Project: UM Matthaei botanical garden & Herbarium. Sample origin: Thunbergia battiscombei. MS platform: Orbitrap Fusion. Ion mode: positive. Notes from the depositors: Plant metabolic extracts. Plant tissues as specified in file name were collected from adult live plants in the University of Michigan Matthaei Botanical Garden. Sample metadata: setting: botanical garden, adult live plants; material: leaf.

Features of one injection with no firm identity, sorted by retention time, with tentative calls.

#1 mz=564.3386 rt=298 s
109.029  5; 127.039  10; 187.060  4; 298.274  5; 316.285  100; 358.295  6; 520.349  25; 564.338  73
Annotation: Fragment formulas: 520.349 C26H50NO9+, 358.295 C20H40NO4+, 316.285 C18H38NO3+, 127.039 C6H7O3+. Best ion formula, uncertain: C27H50NO11+. (p = 0.57)

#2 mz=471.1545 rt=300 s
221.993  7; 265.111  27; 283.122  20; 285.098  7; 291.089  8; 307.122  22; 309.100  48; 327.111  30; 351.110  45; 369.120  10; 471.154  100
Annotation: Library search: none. Ranked ion formulas (unconfirmed): C19H27N4O8S+ (94% of fragment height). Precursor loses C6H10O5 to 309.100.

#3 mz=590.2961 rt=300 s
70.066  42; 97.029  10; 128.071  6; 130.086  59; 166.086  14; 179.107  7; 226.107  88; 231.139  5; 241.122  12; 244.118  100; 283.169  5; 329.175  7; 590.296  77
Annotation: Main product ions: 244.118 C11H18NO5+, 226.107 C11H16NO4+, 130.086 C6H12NO2+, 70.066 C4H8N+. Best ion formula, uncertain: C31H44NO10+. (p = 0.53)

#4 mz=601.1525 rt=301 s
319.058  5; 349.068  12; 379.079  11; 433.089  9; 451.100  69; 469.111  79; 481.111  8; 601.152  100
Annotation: Fragment formulas: 469.111 C22H22NaO10+, 451.100 C22H20NaO9+, 379.079 C19H16NaO7+, 349.068 C18H14NaO6+. Tentatively Swertisin 2''-O-arabinoside, COc1cc2oc(-c3ccc(O)cc3)cc(=O)c2c(O)c1C1OC(CO)C(O)C(O)C1OC1OCC(O)C(O)C1O or a related isomer (C27H30O14, [M+Na]+). Class: Flavonoids. (p = 0.51)

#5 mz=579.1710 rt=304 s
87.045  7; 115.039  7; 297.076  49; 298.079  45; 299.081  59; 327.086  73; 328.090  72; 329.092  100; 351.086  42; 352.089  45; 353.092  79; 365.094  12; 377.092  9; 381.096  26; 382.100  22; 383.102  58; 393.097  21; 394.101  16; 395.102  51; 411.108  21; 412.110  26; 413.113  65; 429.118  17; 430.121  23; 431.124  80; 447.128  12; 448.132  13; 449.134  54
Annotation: Assigned ions: 353.092 C9H21O14+, 351.086 C20H15O6+, 327.086 C18H15O6+, 297.076 C17H13O5+. Likely formula C27H30O14 ([M+H]+, ion C27H31O14+). Much of the strong signal is not assigned to this ion.

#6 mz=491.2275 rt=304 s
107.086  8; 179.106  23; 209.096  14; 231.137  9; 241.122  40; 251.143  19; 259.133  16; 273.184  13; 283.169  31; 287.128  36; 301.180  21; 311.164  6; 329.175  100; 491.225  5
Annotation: Main product ions: 329.175 C20H25O4+, 287.128 C17H19O4+, 283.169 C19H23O2+, 241.122 C16H17O2+. Best ion formula, uncertain: C26H35O9+. (p = 0.87)

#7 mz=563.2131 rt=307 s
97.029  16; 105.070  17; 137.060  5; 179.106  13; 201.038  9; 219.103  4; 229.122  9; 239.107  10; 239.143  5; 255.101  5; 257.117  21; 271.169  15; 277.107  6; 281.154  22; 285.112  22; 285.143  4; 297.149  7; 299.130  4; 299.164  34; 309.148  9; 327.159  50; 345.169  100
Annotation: Peaks explained: 345.169 C20H25O5+, 327.159 C20H23O4+, 299.164 C19H23O3+. Likely formula C28H34O12 ([M+H]+, ion C28H35O12+). (p = 0.70)

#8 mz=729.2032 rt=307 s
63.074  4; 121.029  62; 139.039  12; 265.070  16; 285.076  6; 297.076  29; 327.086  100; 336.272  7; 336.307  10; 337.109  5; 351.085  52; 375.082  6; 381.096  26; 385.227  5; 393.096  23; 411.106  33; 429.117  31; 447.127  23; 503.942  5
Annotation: Fragments: 327.086 C18H15O6+, 121.029 C7H5O2+. Tentatively COc1cc2oc(-c3ccc(O)cc3)cc(=O)c2c(O)c1C1OC(CO)C(O)C(O)C1OC1OC(COC(=O)c2ccc(O)cc2)C(O)C(O)C1O or a related isomer (C35H36O17, [M+H]+). Class: Flavonoids. (p = 0.69).
Candidates for C35H36O17 [M+H]+, with the chance of each: 69% COc1cc2oc(-c3ccc(O)cc3)cc(=O)c2c(O)c1C1OC(CO)C(O)C(O)C1OC1OC(COC(=O)c2ccc(O)cc2)C(O)C(O)C1O; 31% something else

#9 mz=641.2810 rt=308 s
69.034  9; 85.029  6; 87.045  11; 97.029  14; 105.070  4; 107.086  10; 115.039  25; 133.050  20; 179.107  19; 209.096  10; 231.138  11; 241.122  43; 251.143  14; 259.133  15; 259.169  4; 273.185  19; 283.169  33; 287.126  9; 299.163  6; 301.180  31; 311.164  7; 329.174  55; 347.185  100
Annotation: Main product ions: 347.185 C20H27O5+, 329.174 C20H25O4+, 241.122 C16H17O2+. Best ion formula, uncertain: C31H45O14+. (p = 0.70)

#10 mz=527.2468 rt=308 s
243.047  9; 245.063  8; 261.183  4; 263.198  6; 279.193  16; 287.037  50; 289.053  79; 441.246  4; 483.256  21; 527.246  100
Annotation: Main product ions: 483.256 C23H40NaO9+, 289.053 C9H14NaO9+, 287.037 C9H12NaO9+, 279.193 C15H28NaO3+. Likely formula C24H40O11 ([M+Na]+, ion C24H40NaO11+). (p = 0.89)

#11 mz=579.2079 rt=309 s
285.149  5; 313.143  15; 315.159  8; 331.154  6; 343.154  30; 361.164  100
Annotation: Fragments: 361.164 C20H25O6+, 343.154 C20H23O5+, 331.154 C19H23O5+, 315.159 C19H23O4+, 313.143 C19H21O4+, 285.149 C18H21O3+. Likely formula C28H34O13 ([M+H]+, ion C28H35O13+). (p = 0.71)

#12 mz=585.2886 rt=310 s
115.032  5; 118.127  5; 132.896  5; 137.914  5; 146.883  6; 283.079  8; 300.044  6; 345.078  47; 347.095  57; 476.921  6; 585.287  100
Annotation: Main product ions: 347.095 C12H20NaO10+, 345.078 C12H18NaO10+, 283.079 C11H16NaO7+. Likely formula C27H46O12 ([M+Na]+, ion C27H46NaO12+). (p = 0.83)

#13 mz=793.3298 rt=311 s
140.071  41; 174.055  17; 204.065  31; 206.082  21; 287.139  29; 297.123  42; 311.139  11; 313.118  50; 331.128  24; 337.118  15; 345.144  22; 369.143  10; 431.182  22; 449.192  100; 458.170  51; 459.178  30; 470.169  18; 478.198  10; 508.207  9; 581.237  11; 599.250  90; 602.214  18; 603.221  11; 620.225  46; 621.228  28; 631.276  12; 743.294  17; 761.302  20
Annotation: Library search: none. No formula scored well. Precursor loses CH4O to 761.302, C6H10O5 to 631.276. By mass alone: 140.071 C7H10NO2+.

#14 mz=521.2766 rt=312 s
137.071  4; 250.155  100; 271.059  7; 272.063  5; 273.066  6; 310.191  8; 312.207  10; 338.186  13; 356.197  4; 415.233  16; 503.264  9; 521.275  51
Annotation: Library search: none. Ranked ion formulas (unconfirmed): C29H37N4O5+ (81% of fragment height).

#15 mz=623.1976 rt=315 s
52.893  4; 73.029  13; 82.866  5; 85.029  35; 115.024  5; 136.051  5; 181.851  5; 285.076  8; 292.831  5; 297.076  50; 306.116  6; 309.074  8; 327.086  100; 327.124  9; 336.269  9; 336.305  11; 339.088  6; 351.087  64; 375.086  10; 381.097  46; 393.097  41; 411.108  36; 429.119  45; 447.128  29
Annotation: Fragment formulas: 381.097 C21H17O7+, 351.087 C20H15O6+, 327.086 C18H15O6+, 297.076 C17H13O5+. Tentatively COc1ccc(-c2cc(=O)c3c(O)c(C4OC(CO)C(O)C(O)C4OC4OC(CO)C(O)C(O)C4O)c(OC)cc3o2)cc1 or a related isomer (C29H34O15, [M+H]+). Class: Flavonoids. (p = 0.53)

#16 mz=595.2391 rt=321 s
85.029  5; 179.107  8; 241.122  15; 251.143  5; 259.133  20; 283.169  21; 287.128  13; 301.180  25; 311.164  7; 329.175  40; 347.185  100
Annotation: Main product ions: 347.185 C20H27O5+, 329.175 C20H25O4+. Likely formula C29H38O13 ([M+H]+, ion C29H39O13+). Class: Prenol lipids. (p = 0.84)

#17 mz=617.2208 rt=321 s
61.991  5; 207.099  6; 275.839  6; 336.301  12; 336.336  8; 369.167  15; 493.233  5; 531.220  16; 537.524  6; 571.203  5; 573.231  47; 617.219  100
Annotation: Likely formula C29H38O13 ([M+Na]+, ion C29H38NaO13+). Class: Prenol lipids. Another ion of the same compound would help confirm this. (p = 0.81)

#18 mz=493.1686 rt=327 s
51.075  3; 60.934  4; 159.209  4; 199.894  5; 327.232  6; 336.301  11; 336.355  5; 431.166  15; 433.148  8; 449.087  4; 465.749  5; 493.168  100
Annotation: Peaks explained: 433.148 C20H26NaO9+, 431.166 C21H28NaO8+. Best ion formula, uncertain: C22H30NaO11+.

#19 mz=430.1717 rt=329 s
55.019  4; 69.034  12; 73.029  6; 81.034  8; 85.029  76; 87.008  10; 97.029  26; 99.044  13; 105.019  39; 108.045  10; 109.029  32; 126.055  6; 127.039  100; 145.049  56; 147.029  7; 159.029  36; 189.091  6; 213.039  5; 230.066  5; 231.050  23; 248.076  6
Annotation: Peaks explained: 145.049 C6H9O4+, 127.039 C6H7O3+, 105.019 C3H5O4+, 85.029 C4H5O2+. Tentatively C=CCc1ccc(OC2OC(COC(=O)CC(=O)O)C(O)C(O)C2O)c(OC)c1 or a related isomer (C19H24O10, [M+NH4]+). (p = 0.50).
Candidates for C19H24O10 [M+NH4]+, with the chance of each: 26% C=CCc1ccc(OC2OC(COC(=O)CC(=O)O)C(O)C(O)C2O)c(OC)c1; 74% something else
